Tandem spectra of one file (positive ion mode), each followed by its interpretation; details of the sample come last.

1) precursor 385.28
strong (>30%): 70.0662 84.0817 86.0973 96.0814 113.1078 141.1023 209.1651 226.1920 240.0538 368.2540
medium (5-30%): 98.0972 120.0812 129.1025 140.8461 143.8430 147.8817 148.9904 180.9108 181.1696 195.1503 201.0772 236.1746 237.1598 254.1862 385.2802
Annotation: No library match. Formula: undetermined. Fragments with one fitting formula: 113.1078 C6H13N2+, 98.0972 C6H12N+, 86.0973 C5H12N+, 84.0817 C5H10N+, 70.0662 C4H8N+. Elutes at 11.1 min.

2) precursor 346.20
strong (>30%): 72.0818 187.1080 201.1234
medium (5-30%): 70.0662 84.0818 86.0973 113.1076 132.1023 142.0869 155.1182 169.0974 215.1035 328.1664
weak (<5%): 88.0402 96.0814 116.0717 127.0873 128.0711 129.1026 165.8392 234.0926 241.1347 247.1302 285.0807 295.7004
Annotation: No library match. Formula: undetermined. Fragments with one fitting formula: 113.1076 C6H13N2+, 86.0973 C5H12N+, 84.0818 C5H10N+, 72.0818 C4H10N+, 70.0662 C4H8N+. Elutes at 11.2 min.

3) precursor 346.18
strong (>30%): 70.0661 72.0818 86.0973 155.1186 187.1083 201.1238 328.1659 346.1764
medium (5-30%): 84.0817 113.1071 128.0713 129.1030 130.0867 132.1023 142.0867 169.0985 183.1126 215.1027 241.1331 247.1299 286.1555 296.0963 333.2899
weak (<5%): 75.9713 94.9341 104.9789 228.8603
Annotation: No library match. Formula: undetermined. Fragments with one fitting formula: 113.1071 C6H13N2+, 86.0973 C5H12N+, 84.0817 C5H10N+, 72.0818 C4H10N+, 70.0661 C4H8N+. Elutes at 11.2 min.

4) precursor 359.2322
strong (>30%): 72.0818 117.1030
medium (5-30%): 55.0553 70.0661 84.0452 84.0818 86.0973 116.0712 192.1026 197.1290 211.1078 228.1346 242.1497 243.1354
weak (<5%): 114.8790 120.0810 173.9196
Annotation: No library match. Formula: undetermined. Fragments with one fitting formula: 117.1030 C5H13N2O+, 116.0712 C5H10NO2+, 86.0973 C5H12N+, 84.0818 C5H10N+, 84.0452 C4H6NO+, 72.0818 C4H10N+, 70.0661 C4H8N+, 55.0553 C4H7+. Elutes at 11.2 min.

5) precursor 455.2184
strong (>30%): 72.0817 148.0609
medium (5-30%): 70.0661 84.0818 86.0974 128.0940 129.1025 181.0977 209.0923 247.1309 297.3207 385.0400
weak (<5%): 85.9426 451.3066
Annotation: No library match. Formula: undetermined. Fragments with one fitting formula: 86.0974 C5H12N+, 84.0818 C5H10N+, 72.0817 C4H10N+, 70.0661 C4H8N+. Elutes at 11.2 min.

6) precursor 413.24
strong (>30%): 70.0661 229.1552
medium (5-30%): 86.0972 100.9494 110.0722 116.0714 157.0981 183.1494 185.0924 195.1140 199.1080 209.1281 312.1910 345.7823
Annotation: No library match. Formula: undetermined. Fragments with one fitting formula: 116.0714 C5H10NO2+, 86.0972 C5H12N+, 70.0661 C4H8N+. Elutes at 11.3 min.

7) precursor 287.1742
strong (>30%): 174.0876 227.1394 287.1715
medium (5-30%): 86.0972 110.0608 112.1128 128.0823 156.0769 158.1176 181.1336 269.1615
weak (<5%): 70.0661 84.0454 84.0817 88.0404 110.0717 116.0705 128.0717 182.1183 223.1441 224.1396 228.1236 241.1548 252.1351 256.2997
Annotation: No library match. Formula: undetermined. Fragments with one fitting formula: 112.1128 C7H14N+, 86.0972 C5H12N+. Elutes at 11.3 min.

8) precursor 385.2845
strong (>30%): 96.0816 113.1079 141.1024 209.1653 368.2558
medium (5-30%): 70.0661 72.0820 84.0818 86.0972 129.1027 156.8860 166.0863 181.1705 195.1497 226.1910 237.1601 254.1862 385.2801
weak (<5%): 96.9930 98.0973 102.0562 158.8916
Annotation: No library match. Formula: undetermined. Fragments with one fitting formula: 113.1079 C6H13N2+, 96.0816 C6H10N+, 86.0972 C5H12N+, 84.0818 C5H10N+, 72.0820 C4H10N+, 70.0661 C4H8N+. Elutes at 11.3 min.

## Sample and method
Sample origin: Streptomyces coelicolor
Mass spectrometer: Diones UltiMate 3000
Preparation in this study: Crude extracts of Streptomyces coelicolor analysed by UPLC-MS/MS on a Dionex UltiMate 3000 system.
Dataset: Streptomyces data August 2019
